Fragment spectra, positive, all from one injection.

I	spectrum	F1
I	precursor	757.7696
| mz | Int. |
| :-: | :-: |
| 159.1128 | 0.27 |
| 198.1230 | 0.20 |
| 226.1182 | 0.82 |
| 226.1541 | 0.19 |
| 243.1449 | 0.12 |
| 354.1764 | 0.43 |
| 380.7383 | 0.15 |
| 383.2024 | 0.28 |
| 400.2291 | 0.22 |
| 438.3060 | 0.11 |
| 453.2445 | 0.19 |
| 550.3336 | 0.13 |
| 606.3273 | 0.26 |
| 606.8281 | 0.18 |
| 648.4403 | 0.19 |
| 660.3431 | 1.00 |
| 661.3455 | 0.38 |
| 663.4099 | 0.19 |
Low-mass fragments fit 159.1128 C7H15N2O2+. No confident formula. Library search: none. tR 3.6 min.

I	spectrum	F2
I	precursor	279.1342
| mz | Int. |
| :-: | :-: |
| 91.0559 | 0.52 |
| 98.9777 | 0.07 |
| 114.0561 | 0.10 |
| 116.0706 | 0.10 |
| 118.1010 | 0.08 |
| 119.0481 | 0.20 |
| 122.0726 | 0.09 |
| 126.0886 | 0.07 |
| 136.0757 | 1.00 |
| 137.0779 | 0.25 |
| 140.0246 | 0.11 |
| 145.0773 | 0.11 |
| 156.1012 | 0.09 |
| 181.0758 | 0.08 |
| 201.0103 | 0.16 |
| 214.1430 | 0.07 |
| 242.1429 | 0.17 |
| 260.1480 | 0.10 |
Likely formula C14H18N2O4 ([M+H]+, ion C14H19N2O4+). tR 0.7 min.

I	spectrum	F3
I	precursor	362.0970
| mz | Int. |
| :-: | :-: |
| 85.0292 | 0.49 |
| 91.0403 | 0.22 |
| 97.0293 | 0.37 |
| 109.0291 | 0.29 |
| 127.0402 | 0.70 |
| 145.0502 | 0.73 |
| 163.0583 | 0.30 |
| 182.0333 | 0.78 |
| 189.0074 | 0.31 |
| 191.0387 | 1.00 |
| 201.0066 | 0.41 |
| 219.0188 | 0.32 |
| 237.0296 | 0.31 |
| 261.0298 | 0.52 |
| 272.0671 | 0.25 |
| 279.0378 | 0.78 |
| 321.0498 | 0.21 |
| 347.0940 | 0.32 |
Mass differences fit C6H12O6 to 182.0333. Low-mass fragments fit 109.0291 C6H5O2+, 85.0292 C4H5O2+. No confident formula. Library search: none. tR 0.3 min.

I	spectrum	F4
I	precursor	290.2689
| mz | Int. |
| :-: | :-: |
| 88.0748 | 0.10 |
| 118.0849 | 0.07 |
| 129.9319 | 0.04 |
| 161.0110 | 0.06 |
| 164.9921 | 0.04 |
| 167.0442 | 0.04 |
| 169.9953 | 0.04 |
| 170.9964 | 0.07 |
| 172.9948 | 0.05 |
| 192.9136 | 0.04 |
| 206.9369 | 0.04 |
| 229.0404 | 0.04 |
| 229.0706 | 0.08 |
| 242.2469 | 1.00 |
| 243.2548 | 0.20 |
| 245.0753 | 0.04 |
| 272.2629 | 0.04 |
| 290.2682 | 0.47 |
Ion formula probably C16H36NO3+. This scan alone may not settle the call. Confidence 0.83. tR 5.4 min.
Fragment ions: 88.0748: C4H10NO+ | 242.2469: C15H32NO+ | 290.2682: C16H36NO3+ (precursor)

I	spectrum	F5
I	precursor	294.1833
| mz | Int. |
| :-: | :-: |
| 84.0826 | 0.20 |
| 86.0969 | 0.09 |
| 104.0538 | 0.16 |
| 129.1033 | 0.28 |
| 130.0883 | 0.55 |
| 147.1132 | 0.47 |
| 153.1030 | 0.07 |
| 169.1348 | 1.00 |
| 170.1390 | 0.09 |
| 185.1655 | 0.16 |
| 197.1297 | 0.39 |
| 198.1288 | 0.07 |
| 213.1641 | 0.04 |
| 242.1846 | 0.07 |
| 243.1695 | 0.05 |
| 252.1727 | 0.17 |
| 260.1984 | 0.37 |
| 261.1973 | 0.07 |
Mass differences fit C2H2O to 252.1727. Low-mass fragments fit 153.1030 C8H13N2O+, 86.0969 C5H12N+. No confident formula. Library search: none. tR 2.8 min.

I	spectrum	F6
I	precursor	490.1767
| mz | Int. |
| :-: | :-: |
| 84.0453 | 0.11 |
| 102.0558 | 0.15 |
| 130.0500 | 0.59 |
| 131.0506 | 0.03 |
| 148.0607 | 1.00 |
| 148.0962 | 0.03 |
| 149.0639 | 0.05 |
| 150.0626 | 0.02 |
Reads as magnesium adduct ion (MgC17H30N4O11+). Confidence 0.56. tR 0.3 min.

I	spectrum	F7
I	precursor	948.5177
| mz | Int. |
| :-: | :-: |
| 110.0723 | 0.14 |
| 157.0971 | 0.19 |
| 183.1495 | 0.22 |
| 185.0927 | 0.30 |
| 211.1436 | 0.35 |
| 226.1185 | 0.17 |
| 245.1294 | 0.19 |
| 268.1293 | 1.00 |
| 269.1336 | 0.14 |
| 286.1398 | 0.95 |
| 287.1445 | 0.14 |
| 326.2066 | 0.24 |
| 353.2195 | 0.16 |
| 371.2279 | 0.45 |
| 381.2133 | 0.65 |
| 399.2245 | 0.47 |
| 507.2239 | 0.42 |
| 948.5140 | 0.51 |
Low-mass fragments fit 157.0971 C7H13N2O2+. No confident formula. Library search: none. tR 4.8 min.

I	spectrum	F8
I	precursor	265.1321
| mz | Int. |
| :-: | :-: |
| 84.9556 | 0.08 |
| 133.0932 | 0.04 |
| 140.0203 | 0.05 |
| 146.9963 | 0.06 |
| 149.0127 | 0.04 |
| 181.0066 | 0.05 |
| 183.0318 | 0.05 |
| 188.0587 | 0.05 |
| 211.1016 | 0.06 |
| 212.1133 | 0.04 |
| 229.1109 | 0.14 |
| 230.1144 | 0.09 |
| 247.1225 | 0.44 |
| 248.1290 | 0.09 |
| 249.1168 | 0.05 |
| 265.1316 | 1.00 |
Mass differences fit H2O to 247.1225, 2 H2O to 229.1109, 3 H2O to 211.1016. No confident formula. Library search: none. tR 6.2 min.

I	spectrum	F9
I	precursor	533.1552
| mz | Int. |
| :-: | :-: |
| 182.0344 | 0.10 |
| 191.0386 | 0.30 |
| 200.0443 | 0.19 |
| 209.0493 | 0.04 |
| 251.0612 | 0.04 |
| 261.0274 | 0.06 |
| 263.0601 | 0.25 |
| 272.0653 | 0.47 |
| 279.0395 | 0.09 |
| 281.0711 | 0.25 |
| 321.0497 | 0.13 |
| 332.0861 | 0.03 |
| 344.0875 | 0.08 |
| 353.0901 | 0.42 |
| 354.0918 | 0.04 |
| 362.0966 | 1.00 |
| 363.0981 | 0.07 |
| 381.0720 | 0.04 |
Mass differences fit C6H12O6 to 353.0901. Tentative formulas, best first: C19H35O13P2+ 0.09. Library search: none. tR 0.4 min.

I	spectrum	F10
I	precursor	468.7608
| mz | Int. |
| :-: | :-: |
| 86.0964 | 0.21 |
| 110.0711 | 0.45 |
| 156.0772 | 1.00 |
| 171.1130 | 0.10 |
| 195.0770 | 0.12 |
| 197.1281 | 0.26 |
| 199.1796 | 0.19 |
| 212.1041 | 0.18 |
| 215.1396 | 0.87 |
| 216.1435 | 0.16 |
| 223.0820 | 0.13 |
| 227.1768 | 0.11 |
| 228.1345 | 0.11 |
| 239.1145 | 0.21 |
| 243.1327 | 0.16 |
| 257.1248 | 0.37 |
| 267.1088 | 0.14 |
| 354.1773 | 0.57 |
Low-mass fragments fit 110.0711 C5H8N3+, 86.0964 C5H12N+. No confident formula. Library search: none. tR 3.2 min.

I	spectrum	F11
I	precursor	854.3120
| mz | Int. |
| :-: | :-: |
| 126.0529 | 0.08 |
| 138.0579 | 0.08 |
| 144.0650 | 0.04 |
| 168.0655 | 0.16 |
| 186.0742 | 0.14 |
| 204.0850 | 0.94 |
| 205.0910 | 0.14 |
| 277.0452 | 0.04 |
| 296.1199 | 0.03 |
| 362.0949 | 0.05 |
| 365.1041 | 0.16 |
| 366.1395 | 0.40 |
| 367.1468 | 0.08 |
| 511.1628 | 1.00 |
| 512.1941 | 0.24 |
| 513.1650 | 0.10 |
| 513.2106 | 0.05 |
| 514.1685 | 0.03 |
Ion formula C32H56NO25+; adduct and structure open. This scan alone may not settle the call. tR 0.6 min.

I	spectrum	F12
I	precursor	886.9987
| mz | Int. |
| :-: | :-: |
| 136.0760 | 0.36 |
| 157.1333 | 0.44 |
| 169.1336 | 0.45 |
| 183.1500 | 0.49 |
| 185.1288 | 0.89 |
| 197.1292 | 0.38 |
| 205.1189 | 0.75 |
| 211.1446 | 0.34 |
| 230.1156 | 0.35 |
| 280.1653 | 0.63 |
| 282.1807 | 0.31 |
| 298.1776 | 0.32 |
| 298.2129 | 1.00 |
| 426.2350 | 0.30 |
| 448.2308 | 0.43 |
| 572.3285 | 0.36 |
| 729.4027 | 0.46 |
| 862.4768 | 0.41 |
Low-mass fragments fit 169.1336 C9H17N2O+, 136.0760 C8H10NO+. No confident formula. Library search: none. tR 4.3 min.

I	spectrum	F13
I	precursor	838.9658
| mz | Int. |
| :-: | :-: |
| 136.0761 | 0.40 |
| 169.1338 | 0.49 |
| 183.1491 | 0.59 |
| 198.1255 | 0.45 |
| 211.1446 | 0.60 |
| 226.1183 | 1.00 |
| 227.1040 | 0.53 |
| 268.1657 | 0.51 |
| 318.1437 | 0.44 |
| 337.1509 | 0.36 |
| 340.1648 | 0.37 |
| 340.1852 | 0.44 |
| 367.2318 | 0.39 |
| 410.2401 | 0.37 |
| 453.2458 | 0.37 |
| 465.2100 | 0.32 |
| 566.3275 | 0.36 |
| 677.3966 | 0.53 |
Low-mass fragments fit 169.1338 C9H17N2O+, 136.0761 C8H10NO+. No confident formula. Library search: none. tR 4.8 min.

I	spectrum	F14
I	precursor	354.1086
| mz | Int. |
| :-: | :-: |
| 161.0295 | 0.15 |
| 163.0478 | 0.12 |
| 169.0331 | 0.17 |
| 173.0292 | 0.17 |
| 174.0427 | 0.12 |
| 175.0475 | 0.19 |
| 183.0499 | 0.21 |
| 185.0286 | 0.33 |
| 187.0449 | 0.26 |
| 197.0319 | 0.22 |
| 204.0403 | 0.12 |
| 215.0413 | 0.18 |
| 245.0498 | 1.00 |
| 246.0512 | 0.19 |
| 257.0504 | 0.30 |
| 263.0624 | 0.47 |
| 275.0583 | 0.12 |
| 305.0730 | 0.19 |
Tentative formulas, best first: C16H18F2N3O2S+ 0.86. Top candidate: [M+H]+ of C16H17F2N3O2S. Assuming C16H18F2N3O2S+: peaks explained: 263.0624 C13H9F2N2O2+, 215.0413 C12H5F2N2+, 204.0403 C7H8F2N3S+. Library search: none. tR 0.2 min.

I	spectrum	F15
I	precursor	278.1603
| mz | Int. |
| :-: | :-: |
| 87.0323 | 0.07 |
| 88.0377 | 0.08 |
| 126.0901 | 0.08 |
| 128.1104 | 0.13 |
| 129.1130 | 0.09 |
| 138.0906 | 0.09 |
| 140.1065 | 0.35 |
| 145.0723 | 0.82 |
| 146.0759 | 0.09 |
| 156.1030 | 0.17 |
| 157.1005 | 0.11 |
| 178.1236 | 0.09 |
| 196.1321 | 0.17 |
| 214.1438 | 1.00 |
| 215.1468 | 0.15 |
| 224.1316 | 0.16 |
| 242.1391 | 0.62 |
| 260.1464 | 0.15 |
Ion formula probably C12H24NO6+. This scan alone may not settle the call. Confidence 0.88. tR 0.5 min.
Fragment ions: 138.0906: C8H12NO+ | 140.1065: C8H14NO+ | 178.1236: C11H16NO+ | 196.1321: C11H18NO2+ | 214.1438: C11H20NO3+ | 242.1391: C12H20NO4+
Chance of each structure for C12H23NO6 [M+H]+: 8% beta-anthropyranose, COC1C(O)OC(C)C(NC(=O)CC(C)(C)O)C1O | 4% O=C(O)CCCCCN1CC(O)C(O)C(O)C1CO | 88% not listed

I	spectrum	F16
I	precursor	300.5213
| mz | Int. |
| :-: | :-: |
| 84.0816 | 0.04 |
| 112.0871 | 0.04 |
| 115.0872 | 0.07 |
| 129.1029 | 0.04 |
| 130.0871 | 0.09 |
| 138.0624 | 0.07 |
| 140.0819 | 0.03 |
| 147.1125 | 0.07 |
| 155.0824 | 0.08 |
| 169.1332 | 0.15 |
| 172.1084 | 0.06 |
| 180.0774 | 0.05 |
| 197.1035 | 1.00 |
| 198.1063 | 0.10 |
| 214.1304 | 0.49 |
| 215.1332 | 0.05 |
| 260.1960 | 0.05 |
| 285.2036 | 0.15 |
No confident formula. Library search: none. tR 2.8 min.

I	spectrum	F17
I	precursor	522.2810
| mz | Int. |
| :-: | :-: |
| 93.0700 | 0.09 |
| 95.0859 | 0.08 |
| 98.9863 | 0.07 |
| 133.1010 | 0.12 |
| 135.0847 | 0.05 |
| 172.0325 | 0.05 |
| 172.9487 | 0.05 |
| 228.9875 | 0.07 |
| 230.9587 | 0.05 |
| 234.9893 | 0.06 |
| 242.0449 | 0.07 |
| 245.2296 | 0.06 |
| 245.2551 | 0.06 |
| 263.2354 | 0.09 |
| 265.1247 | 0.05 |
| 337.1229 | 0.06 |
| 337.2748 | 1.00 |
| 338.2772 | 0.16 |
Ion formula probably C24H45NO9P+. Likely class: Glycerophospholipids. Confidence 0.67. tR 6.1 min.
Fragment ions: 93.0700: C7H9+ | 95.0859: C7H11+ | 133.1010: C10H13+ | 172.9487: CH2O8P+ | 242.0449: C13H8NO4+ | 337.2748: C21H37O3+

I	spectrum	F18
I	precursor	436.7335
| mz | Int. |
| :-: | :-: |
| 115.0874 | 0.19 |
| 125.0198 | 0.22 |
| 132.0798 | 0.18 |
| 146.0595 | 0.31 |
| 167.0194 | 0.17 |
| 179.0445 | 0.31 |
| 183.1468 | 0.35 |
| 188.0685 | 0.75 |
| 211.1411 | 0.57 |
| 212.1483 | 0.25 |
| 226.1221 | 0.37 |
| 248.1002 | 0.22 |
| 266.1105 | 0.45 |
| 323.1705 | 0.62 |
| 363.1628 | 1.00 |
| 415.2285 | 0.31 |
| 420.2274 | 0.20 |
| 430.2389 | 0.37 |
Low-mass fragments fit 115.0874 C5H11N2O+. No confident formula. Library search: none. tR 3.9 min.

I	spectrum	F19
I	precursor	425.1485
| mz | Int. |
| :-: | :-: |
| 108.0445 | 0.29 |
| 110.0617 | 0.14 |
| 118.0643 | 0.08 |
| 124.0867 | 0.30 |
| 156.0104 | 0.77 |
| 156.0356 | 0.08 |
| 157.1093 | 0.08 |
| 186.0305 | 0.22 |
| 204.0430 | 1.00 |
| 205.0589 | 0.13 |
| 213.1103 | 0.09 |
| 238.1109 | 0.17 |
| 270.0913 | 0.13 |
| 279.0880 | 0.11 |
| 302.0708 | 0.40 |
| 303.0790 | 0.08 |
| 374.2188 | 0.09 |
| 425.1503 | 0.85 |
Ion formula probably C18H25N4O6S+. This scan alone may not settle the call. Confidence 0.70. tR 2.6 min.
Fragment ions: 108.0445: C6H6NO+ | 118.0643: C8H8N+ | 124.0867: C6H10N3+ | 157.1093: C6H13N4O+ | 238.1109: C9H20NO4S+ | 270.0913: C11H16N3O3S+ | 279.0880: C15H11N4O2+ | 302.0708: C12H16NO6S+ | 303.0790: C15H15N2O3S+ | 425.1503: C18H25N4O6S+ (precursor)
Chance of each structure for C18H24N4O6S [M+H]+: 10% Cc1cc(C)nc(NS(=O)(=O)c2ccc(NC3OC(C)C(O)C(O)C3O)cc2)n1 (in silico) | 90% not listed

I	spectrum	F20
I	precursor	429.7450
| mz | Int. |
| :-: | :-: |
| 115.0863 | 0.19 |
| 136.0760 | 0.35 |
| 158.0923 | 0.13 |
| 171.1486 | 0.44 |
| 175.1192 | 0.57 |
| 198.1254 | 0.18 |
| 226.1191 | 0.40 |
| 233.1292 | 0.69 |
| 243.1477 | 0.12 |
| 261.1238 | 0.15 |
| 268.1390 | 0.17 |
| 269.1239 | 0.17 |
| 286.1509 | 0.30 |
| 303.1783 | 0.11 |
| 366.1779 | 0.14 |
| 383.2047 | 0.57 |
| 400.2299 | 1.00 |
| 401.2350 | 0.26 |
Low-mass fragments fit 158.0923 C6H12N3O2+, 136.0760 C8H10NO+, 115.0863 C5H11N2O+. No confident formula. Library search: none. tR 2.6 min.

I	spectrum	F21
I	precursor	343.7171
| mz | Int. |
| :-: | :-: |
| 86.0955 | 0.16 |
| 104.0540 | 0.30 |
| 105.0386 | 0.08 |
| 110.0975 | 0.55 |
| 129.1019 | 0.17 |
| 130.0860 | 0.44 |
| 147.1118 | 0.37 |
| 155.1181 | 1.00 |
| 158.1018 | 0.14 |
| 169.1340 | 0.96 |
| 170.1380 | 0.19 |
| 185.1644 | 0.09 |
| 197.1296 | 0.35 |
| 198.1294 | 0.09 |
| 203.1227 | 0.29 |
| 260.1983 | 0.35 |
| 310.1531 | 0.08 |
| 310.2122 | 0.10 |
No confident formula. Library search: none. tR 3.0 min.

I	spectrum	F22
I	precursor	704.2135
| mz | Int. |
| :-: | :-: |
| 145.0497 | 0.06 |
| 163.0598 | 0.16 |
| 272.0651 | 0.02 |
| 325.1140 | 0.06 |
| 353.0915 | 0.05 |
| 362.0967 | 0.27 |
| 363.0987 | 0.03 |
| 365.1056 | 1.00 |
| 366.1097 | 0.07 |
Tentative formulas, best first: C28H38N3O18+ 0.10. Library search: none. tR 0.4 min.

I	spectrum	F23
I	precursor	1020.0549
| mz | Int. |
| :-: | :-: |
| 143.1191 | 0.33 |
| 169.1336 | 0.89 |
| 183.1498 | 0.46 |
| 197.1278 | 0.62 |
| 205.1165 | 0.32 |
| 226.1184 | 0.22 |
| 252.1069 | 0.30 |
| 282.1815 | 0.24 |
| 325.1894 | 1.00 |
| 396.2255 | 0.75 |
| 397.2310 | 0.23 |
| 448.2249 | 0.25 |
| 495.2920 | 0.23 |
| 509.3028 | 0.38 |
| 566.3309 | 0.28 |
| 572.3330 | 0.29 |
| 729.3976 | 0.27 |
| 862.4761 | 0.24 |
Low-mass fragments fit 169.1336 C9H17N2O+. No confident formula. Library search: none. tR 4.6 min.

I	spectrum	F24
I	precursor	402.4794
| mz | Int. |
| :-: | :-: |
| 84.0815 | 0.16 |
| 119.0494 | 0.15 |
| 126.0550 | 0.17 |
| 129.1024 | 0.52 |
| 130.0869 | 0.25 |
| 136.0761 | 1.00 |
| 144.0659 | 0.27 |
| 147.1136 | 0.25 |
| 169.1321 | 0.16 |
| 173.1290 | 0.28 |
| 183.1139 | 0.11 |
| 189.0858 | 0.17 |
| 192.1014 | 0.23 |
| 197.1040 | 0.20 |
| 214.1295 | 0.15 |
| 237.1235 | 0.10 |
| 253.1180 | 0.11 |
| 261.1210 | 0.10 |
Low-mass fragments fit 144.0659 C6H10NO3+, 136.0761 C8H10NO+, 130.0869 C6H12NO2+, 129.1024 C6H13N2O+, 126.0550 C6H8NO2+, 84.0815 C5H10N+. No confident formula. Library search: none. tR 3.1 min.

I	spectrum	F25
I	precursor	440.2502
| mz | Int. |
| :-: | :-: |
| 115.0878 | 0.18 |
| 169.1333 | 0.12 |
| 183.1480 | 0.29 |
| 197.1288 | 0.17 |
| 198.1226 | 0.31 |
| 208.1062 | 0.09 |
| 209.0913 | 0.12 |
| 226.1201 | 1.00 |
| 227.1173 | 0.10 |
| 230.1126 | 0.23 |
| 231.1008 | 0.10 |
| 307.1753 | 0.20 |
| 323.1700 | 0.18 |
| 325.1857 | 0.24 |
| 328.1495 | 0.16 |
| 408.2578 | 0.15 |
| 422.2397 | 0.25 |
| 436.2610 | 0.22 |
Mass differences fit H2O to 422.2397. No confident formula. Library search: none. tR 2.9 min.

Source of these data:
Organism: Homo sapiens
Acquired on: maXis
Study design: Untargeted LC-MS/MS metabolomics of human breast milk samples from healthy donors, extracted with methanol-water and run in plates alongside solvent blanks. The deposit is a sample collection without an intervention or group comparison.
Method: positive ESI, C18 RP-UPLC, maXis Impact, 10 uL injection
Extract: methanol-water (4:1)
Material: breast milk
Clinical group: healthy
